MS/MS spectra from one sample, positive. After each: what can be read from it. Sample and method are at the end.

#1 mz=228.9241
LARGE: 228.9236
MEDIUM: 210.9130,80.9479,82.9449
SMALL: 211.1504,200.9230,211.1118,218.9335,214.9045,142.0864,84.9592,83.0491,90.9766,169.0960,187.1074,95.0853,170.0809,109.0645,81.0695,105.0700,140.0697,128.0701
Likely inorganic or metal-containing ion. Estimated probability 0.80. Retention 0.8 min.

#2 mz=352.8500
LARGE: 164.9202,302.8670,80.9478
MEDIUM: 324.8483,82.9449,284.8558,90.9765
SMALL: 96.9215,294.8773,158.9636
Likely inorganic or metal-containing ion. Estimated probability 0.80. Retention 0.8 min.

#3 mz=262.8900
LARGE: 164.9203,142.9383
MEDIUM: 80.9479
Likely inorganic or metal-containing ion. This scan alone may not settle the call. Estimated probability 0.78. Retention 0.8 min.

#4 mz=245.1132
LARGE: 245.1131 [C10H17N2O5+ (precursor)]
MEDIUM: 186.0996,230.0893 [C9H14N2O5+•],80.9479
SMALL: 209.0916 [C10H13N2O3+],226.8905,227.1020 [C10H15N2O4+],199.1079 [C9H15N2O3+],117.0541 [C5H9O3+],137.0705 [C7H9N2O+],82.9448,99.0441 [C5H7O2+],197.0915 [C9H13N2O3+],233.0925,185.0981,184.0838,151.0863 [C8H11N2O+],222.0958,203.1033
Likely Palythine, COC1=C(NCC(=O)O)CC(O)(CO)CC1=N (C10H16N2O5, [M+H]+). Likely class: Carboxylic acids and derivatives. Estimated probability 0.76. Retention 0.8 min.
Chance of each structure for C10H16N2O5 [M+H]+: Palythine, COC1=C(NCC(=O)O)CC(O)(CO)CC1=N, p=0.76 | not listed, p=0.24

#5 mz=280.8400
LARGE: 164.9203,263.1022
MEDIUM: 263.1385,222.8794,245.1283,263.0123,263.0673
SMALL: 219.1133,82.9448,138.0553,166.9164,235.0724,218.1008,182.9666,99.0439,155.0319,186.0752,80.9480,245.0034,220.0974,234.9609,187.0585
Likely inorganic or metal-containing ion. Estimated probability 0.80. Retention 0.8 min.

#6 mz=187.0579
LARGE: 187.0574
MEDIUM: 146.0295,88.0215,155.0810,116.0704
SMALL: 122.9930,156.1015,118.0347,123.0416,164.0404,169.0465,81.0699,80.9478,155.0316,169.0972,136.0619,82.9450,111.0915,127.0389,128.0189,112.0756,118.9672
Tentative composition C6H12NaO5+. This scan alone may not settle the call. Retention 0.9 min.

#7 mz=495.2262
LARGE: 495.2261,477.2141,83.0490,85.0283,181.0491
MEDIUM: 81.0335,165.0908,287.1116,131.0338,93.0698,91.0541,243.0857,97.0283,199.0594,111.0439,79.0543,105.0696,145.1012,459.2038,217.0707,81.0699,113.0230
Precursor loses 2 H2O to 459.2038. Tentative formulas, best first: C22H41O8P2+, score 0.79; C23H35N4O6S+, score 0.11. The first would be C22H40O8P2 as [M+H]+. Assuming C22H41O8P2+: assigned ions: 477.2141 C22H39O7P2+, 459.2038 C22H37O6P2+, 199.0594 C9H11O5+, 181.0491 C9H9O4+, 165.0908 C10H13O2+, 131.0338 C5H7O4+, 113.0230 C5H5O3+, 111.0439 C6H7O2+, 105.0696 C8H9+, 97.0283 C5H5O2+, 93.0698 C7H9+, 91.0541 C7H7+, 85.0283 C4H5O2+, 83.0490 C5H7O+, 81.0699 C6H9+, 81.0335 C5H5O+, 79.0543 C6H7+. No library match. Retention 0.9 min.

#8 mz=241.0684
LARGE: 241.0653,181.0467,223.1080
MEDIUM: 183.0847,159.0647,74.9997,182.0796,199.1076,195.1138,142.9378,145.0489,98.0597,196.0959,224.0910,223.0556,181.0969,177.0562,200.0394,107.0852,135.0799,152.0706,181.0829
Likely formula C9H14O6 ([M+Na]+, ion C9H14NaO6+). Retention 0.9 min.

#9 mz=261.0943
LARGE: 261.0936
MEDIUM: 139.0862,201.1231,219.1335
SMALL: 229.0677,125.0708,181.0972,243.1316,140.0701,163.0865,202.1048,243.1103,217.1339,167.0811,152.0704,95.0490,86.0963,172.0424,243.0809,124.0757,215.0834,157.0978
Precursor loses CH4O to 229.0677. By mass alone: 167.0811 C8H11N2O2+, 152.0704 C8H10NO2+, 140.0701 C7H10NO2+, 139.0862 C7H11N2O+, 125.0708 C6H9N2O+, 124.0757 C7H10NO+, 95.0490 C6H7O+, 86.0963 C5H12N+. Formula: undetermined. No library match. Retention 0.9 min.

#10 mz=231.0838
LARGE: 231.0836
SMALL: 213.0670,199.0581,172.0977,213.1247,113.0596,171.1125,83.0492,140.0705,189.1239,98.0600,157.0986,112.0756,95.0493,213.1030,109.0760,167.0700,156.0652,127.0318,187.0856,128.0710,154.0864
Tentative composition C8H16NaO6+. Retention 1.0 min.

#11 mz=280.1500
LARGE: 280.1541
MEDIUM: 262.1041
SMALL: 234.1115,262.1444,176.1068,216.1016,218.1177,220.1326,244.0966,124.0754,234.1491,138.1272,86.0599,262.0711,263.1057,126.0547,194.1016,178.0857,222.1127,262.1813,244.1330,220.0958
By mass alone: 138.1272 C9H16N+, 126.0547 C6H8NO2+, 124.0754 C7H10NO+, 86.0599 C4H8NO+. Formula: undetermined. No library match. Retention 1.0 min.

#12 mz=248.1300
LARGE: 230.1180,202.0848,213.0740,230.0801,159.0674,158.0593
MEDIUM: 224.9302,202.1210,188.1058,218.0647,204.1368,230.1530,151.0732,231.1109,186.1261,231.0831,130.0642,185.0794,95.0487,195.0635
Reads as calcium adduct ion (CaC11H23NONa+). Estimated probability 0.53. Retention 1.0 min.

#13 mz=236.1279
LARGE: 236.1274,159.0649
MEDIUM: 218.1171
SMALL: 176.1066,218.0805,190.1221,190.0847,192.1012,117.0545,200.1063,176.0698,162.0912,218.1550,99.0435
Tentative composition C13H18NO3+. Retention 1.0 min.

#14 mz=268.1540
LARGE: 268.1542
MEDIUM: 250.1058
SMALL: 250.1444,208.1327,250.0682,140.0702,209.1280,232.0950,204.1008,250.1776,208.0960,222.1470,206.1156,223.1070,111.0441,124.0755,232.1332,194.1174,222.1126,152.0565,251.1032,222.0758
Composition C14H22NO4+; not identified further. Retention 1.0 min.

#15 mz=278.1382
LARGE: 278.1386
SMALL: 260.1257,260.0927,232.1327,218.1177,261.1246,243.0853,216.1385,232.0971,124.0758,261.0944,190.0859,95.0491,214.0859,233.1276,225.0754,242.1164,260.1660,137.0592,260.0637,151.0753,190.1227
Composition C15H20NO4+; not identified further. Retention 1.0 min.

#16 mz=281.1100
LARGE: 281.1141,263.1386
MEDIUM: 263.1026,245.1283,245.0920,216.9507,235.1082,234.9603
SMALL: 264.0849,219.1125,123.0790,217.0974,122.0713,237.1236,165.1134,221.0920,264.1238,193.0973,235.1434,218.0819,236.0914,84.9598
Tentative composition C13H17N2O5+. Retention 1.1 min.

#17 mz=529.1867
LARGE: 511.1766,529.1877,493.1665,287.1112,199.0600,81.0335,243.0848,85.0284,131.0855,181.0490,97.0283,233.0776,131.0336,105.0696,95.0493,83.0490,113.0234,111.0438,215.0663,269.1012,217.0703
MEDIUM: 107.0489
Precursor loses H2O to 511.1766, 2 H2O to 493.1665. By mass alone: 131.0855 C10H11+, 131.0336 C5H7O4+, 113.0234 C5H5O3+, 111.0438 C6H7O2+, 107.0489 C7H7O+, 105.0696 C8H9+, 97.0283 C5H5O2+, 95.0493 C6H7O+, 85.0284 C4H5O2+, 83.0490 C5H7O+, 81.0335 C5H5O+. Formula: undetermined. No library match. Retention 1.1 min.

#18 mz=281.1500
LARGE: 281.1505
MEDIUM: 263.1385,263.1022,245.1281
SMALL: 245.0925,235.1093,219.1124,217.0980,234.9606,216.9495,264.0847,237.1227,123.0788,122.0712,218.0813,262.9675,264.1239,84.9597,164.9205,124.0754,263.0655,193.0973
Tentative composition C14H21N2O4+. Another ion of the same compound would help confirm this. Retention 1.1 min.

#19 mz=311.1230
LARGE: 311.1235 [C14H19N2O6+ (precursor)],293.1126 [C14H17N2O5+]
MEDIUM: 275.1023 [C14H15N2O4+],293.1532,247.1083,265.1176 [C13H17N2O4+],294.0979,122.0711,249.1231 [C13H17N2O3+]
SMALL: 231.1138,276.0864 [C14H14NO5+],86.0963 [C5H12N+],248.0913 [C13H14NO4+],266.1029,110.0600 [C6H8NO+],123.0793 [C8H11O+],204.1023 [C12H14NO2+],229.0964 [C13H13N2O2+],275.1369,293.0784,126.0550 [C6H8NO2+],232.0963 [C13H14NO3+]
Likely formula C14H18N2O6 ([M+H]+, ion C14H19N2O6+). Estimated probability 0.87. Retention 1.1 min.

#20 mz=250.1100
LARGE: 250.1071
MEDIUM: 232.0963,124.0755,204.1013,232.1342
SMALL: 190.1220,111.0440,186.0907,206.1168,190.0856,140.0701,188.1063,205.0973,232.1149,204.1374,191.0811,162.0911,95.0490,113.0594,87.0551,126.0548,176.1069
Reads as calcium adduct ion (CaC10H18N4O+). Estimated probability 0.53. Retention 1.2 min.

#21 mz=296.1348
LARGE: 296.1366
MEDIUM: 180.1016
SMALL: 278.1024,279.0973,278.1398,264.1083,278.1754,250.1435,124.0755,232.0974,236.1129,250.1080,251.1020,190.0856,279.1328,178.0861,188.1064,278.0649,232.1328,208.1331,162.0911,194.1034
Precursor loses CH4O to 264.1083. By mass alone: 124.0755 C7H10NO+. Formula: undetermined. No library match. Retention 1.2 min.

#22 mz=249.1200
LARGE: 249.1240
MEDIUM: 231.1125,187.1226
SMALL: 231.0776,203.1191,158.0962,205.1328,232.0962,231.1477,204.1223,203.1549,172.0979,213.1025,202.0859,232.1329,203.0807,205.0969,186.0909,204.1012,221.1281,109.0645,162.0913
By mass alone: 109.0645 C7H9O+. Formula: undetermined. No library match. Retention 1.2 min.
